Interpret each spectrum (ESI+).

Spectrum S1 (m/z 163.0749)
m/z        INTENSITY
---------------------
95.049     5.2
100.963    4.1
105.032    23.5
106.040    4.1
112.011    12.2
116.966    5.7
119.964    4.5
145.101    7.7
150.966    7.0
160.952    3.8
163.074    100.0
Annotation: Likely formula C10H10O2 ([M+H]+, ion C10H11O2+). tR 525 s.

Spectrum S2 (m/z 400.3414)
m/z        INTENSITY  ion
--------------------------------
85.027     12.3       C4H5O2+
101.096    1.5        C6H13O+
144.103    0.7
163.072    1.2
185.780    0.8
199.072    3.1
211.034    0.7
212.895    0.6
239.239    1.4
255.039    0.6
264.929    0.6
299.114    0.6
299.161    3.9
324.982    0.7
341.268    4.3        C20H37O4+ (C3H9N lost)
342.276    1.3
357.147    0.8
400.342    100.0      C23H46NO4+ (precursor)
Annotation: Ion formula C23H46NO4+; adduct and structure open. This scan alone may not settle the call. Confidence 0.97. tR 528 s.

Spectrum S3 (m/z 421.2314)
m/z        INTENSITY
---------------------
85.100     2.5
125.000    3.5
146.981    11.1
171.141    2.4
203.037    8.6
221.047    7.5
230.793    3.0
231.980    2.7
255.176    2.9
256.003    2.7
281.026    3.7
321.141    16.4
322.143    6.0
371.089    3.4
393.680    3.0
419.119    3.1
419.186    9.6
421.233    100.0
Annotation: [M+Na]+ of C18H39O7P; best candidate, uncertain: Tri(butoxyethyl)phosphate, CCCCOCCOP(=O)(OCCOCCCC)OCCOCCCC. tR 529 s.

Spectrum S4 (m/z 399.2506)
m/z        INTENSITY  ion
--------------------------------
83.084     6.9
85.029     38.4       C4H5O2+
101.096    28.1       C6H13O+
104.100    6.7
119.086    25.3       C9H11+
152.076    6.2
199.075    45.9
242.037    7.3
269.092    6.4
299.160    88.5       C12H28O6P+
300.161    22.8
329.849    10.2
341.267    14.0
353.286    7.3
358.844    6.4
388.827    6.2
397.664    6.2
399.251    100.0      C18H40O7P+ (precursor)
Annotation: [M+H]+ of C18H39O7P; a weak lead is Tri(butoxyethyl)phosphate, CCCCOCCOP(=O)(OCCOCCCC)OCCOCCCC or something close to it. Confidence 0.69. tR 530 s.
Ranked candidates for C18H39O7P [M+H]+: Tri(butoxyethyl)phosphate, CCCCOCCOP(=O)(OCCOCCCC)OCCOCCCC, p=0.56; tris[1-(2-methylpropoxy)ethyl] phosphate, CC(C)COC(C)OP(=O)(OC(C)OCC(C)C)OC(C)OCC(C)C, p=0.12; something else, p=0.32

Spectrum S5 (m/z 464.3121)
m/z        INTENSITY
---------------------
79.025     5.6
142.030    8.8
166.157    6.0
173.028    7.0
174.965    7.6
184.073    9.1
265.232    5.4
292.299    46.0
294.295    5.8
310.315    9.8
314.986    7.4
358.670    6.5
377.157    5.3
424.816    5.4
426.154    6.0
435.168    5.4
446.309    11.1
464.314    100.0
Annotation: Ion formula C23H47NO6P+; adduct and structure open. This scan alone may not settle the call. tR 531 s.

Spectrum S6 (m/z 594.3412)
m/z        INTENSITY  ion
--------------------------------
130.048    7.7
184.074    49.8
195.114    8.0        C8H20O3P+
233.056    8.6        C9H14O5P+
247.242    8.0        C18H31+
309.292    8.4
423.080    8.9
430.076    8.2
435.314    8.4
436.315    8.4        C22H47NO5P+
451.302    9.1        C26H43O6+
453.320    100.0      C26H45O6+
454.320    10.8
455.328    12.8
492.868    8.9
501.989    8.6
591.396    8.2
594.335    62.4       C28H53NO10P+ (precursor)
Annotation: Ion formula probably C28H53NO10P+. Confidence 0.75. tR 531 s.

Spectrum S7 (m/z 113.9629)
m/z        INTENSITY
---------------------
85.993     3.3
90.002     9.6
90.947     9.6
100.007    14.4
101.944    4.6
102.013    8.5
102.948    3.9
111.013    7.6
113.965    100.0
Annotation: Reads as inorganic or metal-containing ion. This scan alone may not settle the call. Confidence 0.57. tR 532 s.

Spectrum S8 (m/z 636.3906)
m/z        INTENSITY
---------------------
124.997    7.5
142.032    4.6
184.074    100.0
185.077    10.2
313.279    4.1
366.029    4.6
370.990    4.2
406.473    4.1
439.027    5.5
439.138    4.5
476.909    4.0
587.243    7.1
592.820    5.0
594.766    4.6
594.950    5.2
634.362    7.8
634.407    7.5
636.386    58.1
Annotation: Ion formula probably C31H59NO10P+. tR 534 s.

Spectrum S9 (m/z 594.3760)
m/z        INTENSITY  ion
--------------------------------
184.073    100.0      C5H15NO4P+
185.072    8.9
335.118    2.6
411.317    3.3
540.017    2.3
574.278    2.1
594.375    75.1       C29H57NO9P+ (precursor)
Annotation: A weak lead: PC 21:1;O, C29H56NO9P, [M+H]+. This scan alone may not settle the call. Confidence 0.52. tR 536 s.

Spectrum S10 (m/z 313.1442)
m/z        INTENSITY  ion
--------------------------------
91.054     100.0      C7H7+
92.058     10.5
101.039    2.8
149.022    59.0       C8H5O3+
150.023    3.0
165.009    3.2
167.035    5.4
169.101    2.6
181.916    2.8
205.084    43.4
231.955    3.5
235.032    3.2
238.897    2.6
262.962    2.8
278.954    3.1
284.845    3.2
288.008    3.3
288.961    3.2
Annotation: [M+H]+ of C19H20O4; a weak lead is Benzyl butyl phthalate, CCCCOC(=O)c1ccccc1C(=O)OCc1ccccc1 or something close to it. Class: Benzene and substituted derivatives. This scan alone may not settle the call. Confidence 0.52. tR 536 s.
Ranked candidates for C19H20O4 [M+H]+: Benzyl butyl phthalate, CCCCOC(=O)c1ccccc1C(=O)OCc1ccccc1, p=0.52; something else, p=0.48

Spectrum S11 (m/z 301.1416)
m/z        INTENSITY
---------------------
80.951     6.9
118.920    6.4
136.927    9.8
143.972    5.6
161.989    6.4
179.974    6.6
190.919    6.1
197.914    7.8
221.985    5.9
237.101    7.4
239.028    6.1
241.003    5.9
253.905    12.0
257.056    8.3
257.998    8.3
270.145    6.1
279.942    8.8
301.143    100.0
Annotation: Ion formula C16H22NaO4+; adduct and structure open. This ion alone may not settle the call. tR 542 s.

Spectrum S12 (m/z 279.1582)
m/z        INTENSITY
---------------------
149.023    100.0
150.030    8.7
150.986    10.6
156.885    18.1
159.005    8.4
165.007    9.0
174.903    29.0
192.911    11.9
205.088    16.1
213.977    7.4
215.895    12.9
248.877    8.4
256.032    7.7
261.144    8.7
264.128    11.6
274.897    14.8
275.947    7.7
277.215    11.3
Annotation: [M+H]+ of C16H22O4; a weak lead is Dibutyl phthalate, CCCCOC(=O)c1ccccc1C(=O)OCCCC or something close to it. Much of the strong signal is not assigned to this ion. tR 542 s.

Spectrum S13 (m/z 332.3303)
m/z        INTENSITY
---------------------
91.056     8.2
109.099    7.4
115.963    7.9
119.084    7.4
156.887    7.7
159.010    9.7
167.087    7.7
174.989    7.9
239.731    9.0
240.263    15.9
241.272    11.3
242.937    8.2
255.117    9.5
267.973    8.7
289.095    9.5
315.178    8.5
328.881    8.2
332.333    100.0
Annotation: Ion formula probably C23H42N+. tR 543 s.

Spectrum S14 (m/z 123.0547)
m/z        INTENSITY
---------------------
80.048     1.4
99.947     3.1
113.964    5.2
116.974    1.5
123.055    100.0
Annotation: Ion formula probably C6H7N2O+. tR 549 s.

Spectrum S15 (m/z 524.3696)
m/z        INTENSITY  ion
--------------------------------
85.100     4.5        C6H13+
113.962    2.7
124.998    3.8
155.009    2.5
184.072    100.0      C5H15NO4P+
184.891    2.7
185.070    3.9
296.104    3.5
302.937    2.7
319.772    3.2
341.305    74.5       C21H41O3+
342.309    20.5
344.663    2.7
353.057    2.6
465.235    2.6
480.888    2.7
522.355    3.6
524.372    71.3       C26H55NO7P+ (precursor)
Annotation: Ion formula C26H55NO7P+; adduct and structure open. This scan alone may not settle the call. Confidence 0.98. tR 549 s.

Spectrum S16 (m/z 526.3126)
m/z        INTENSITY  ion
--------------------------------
85.108     4.2
99.044     4.2        C5H7O2+
104.108    4.3
184.073    34.1       C5H15NO4P+
185.073    8.1
245.113    3.4
260.120    3.8
285.284    4.8
341.304    100.0      C21H41O3+
342.304    28.6
396.811    4.0
398.711    3.5
411.019    5.7
421.921    3.4
437.849    3.4
459.081    3.4
466.243    4.0
524.375    22.9
Annotation: Probably LPS 18:0, C24H48NO9P, as [M+H]+. Confidence 0.75. tR 550 s.

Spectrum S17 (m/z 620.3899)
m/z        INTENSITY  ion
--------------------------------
109.101    5.4        C8H13+
120.065    5.2        C4H10NO3+
124.996    11.4
135.078    5.4
165.993    5.2
171.107    7.1
172.914    5.4
184.072    100.0      C5H15NO4P+
185.072    7.7
256.979    5.0
309.915    5.7
333.941    4.9
360.028    5.8
406.964    6.0
443.057    5.4
504.344    4.9        C26H51NO6P+
530.925    6.0
620.393    71.1       C31H59NO9P+ (precursor)
Annotation: Ion formula probably C31H59NO9P+. Confidence 0.59. tR 550 s.

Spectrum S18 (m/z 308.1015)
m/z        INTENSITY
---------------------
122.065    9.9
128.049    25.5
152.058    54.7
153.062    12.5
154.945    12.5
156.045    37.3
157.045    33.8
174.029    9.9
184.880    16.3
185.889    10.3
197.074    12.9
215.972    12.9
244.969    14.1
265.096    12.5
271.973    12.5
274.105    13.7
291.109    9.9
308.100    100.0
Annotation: Ion formula probably C17H14N3O3+. tR 553 s.

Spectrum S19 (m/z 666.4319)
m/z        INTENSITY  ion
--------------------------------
104.105    3.2
124.997    5.5
184.073    100.0      C5H15NO4P+
185.073    3.9
330.993    2.1
461.329    3.9
496.339    2.3
602.351    4.3
666.436    40.0       C33H65NO10P+ (precursor)
Annotation: A weak lead: PC 25:1;O2, C33H64NO10P, [M+H]+. Confidence 0.78. tR 554 s.

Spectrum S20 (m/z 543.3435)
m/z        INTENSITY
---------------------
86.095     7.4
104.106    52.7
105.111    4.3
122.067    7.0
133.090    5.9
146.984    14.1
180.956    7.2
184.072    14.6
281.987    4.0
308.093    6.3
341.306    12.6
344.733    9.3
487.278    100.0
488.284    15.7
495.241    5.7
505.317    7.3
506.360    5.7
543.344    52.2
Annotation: Precursor loses C4H8 to 487.278. Formula: undetermined. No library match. tR 555 s.

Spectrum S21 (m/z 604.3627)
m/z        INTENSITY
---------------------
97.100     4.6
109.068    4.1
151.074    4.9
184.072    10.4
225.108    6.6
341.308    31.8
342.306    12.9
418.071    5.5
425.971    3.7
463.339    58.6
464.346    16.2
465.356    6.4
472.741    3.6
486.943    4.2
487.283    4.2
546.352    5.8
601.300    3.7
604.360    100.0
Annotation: Candidate ion formulas, none certain: C30H55NO9P+ (score 0.13, explains 64%). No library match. tR 558 s.

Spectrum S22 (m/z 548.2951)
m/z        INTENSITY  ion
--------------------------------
84.046     5.1
184.073    22.2
189.992    5.4
195.008    7.9
207.994    13.1
215.991    6.3
308.094    6.4
341.303    16.9       C21H41O3+
342.307    6.3
375.088    5.2
411.041    6.0
443.244    10.4
461.261    52.2       C21H43NaO7P+ (C3H5NO2 lost)
462.272    11.2
487.277    7.1        C23H45NaO7P+ (CH3NO2 lost)
532.959    5.0
546.352    9.2
548.300    100.0      C24H48NNaO9P+ (precursor)
Annotation: A weak lead: LPS 18:0, C24H48NO9P, [M+Na]+. Confidence 0.52. tR 561 s.

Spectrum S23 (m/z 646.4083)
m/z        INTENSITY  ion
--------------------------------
177.118    5.9
184.074    100.0      C5H15NO4P+
185.077    13.0
242.020    3.0
274.889    4.0
413.714    3.2
420.476    3.0
422.294    3.3
432.013    3.9
432.864    3.0
433.764    3.5
463.337    7.9        C28H47O5+
499.337    3.2
507.370    3.2
509.380    3.5
546.319    3.9
644.503    7.1
646.408    61.2       C33H61NO9P+ (precursor)
Annotation: A weak lead: PS 27:1, C33H62NO10P, [M+H-H2O]+. Confidence 0.58. tR 562 s.

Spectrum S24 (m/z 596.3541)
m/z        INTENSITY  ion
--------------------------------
85.105     3.9
87.043     9.0        C4H7O2+
115.039    6.9        C5H7O3+
133.052    4.8
135.008    3.9
140.068    5.4
171.062    5.2
184.024    4.1        C7H6NO5+
184.071    15.2
189.074    11.0       C8H13O5+
313.274    4.1        C19H37O3+
341.301    9.9
370.272    4.1        C17H41NO5P+
453.307    4.1
455.336    100.0      C26H47O6+
456.339    27.9
532.813    4.9
596.355    52.1       C28H55NO10P+ (precursor)
Annotation: Ion formula C28H55NO10P+; adduct and structure open. This scan alone may not settle the call. Confidence 0.96. tR 563 s.

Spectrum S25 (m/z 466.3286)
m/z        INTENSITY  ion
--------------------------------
111.121    3.8
155.004    5.3
294.314    48.4       C20H40N+
295.320    4.6
297.083    3.8
298.799    3.7
312.324    9.8        C20H42NO+
353.139    4.9
355.978    4.3
370.074    3.7
370.725    3.6
425.177    4.5
432.459    4.4
436.805    4.5
448.312    5.3
457.307    4.4
463.263    3.6
466.327    100.0      C23H49NO6P+ (precursor)
Annotation: Probably LPE O-18:1, C23H48NO6P, as [M+H]+. Confidence 0.75. tR 565 s.

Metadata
Instrument: maXis
Run details: run type: pooled QC
Dataset: CalTech murine model autism study
